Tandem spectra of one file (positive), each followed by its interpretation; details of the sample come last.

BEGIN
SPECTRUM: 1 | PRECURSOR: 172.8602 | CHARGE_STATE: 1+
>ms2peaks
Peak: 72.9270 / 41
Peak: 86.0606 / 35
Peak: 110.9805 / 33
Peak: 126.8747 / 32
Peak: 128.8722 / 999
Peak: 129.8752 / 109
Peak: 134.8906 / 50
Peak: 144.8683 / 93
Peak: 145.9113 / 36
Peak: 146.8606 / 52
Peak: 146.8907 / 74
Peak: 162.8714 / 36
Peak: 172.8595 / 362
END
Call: Likely inorganic or metal-containing ion. RT 4.2 min.

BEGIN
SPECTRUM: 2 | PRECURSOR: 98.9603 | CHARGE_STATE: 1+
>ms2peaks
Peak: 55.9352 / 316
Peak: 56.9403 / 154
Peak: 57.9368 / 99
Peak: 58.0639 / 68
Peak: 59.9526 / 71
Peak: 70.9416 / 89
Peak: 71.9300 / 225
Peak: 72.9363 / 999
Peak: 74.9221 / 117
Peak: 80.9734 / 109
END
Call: Likely inorganic or metal-containing ion. RT 4.1 min.

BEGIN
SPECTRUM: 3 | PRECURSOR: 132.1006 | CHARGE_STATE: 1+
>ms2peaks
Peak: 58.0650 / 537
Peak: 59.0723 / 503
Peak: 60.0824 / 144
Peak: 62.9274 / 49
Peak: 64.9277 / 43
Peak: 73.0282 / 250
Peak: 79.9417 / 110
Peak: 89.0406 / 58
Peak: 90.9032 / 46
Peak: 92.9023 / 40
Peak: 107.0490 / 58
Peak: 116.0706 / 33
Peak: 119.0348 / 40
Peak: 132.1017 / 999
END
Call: Losses from the precursor: C3H9N to 73.0282. C6H14NO2+; most likely C6H13NO2 as [M+H]+. No structure assigned. A better scan would help confirm this. RT 4.2 min.

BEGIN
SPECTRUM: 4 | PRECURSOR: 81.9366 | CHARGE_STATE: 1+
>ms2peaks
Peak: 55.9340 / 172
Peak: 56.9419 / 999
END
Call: Likely inorganic or metal-containing ion. RT 4.2 min.

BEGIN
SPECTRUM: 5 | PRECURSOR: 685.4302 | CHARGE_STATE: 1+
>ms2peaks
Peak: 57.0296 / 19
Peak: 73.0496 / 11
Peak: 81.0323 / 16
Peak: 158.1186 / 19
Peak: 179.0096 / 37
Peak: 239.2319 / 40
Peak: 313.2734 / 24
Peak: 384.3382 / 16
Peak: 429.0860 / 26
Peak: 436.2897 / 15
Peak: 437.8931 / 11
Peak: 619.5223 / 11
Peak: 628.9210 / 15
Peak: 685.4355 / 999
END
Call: Best ion formula, uncertain: C42H63NaO4P+. This ion alone may not settle the call. RT 4.0 min.

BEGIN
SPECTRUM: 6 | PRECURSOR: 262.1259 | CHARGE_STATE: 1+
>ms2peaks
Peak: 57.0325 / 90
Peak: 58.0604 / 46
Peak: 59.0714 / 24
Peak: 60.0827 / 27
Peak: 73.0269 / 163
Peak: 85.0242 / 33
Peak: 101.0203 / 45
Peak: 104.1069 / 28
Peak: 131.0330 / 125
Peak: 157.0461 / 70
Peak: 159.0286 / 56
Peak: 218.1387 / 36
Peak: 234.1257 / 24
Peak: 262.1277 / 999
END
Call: Best ion formula, uncertain: C11H20NO6+. A better scan would help confirm this. RT 4.0 min.

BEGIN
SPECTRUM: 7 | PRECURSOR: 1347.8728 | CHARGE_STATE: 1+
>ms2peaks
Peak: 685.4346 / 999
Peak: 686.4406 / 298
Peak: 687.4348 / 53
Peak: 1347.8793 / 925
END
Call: Composition C84H126NaO8P2+; not identified further. This ion alone may not settle the call. Some main peaks are unassigned, so the spectrum may be mixed. RT 3.7 min.

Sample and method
Organism: Antarctic bacteria
MS platform: Agilent QTOF
Study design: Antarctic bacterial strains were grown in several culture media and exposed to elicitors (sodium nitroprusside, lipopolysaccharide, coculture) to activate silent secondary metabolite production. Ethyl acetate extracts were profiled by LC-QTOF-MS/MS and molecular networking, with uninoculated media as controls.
Treatment: sodium nitroprusside (SNP)
Title: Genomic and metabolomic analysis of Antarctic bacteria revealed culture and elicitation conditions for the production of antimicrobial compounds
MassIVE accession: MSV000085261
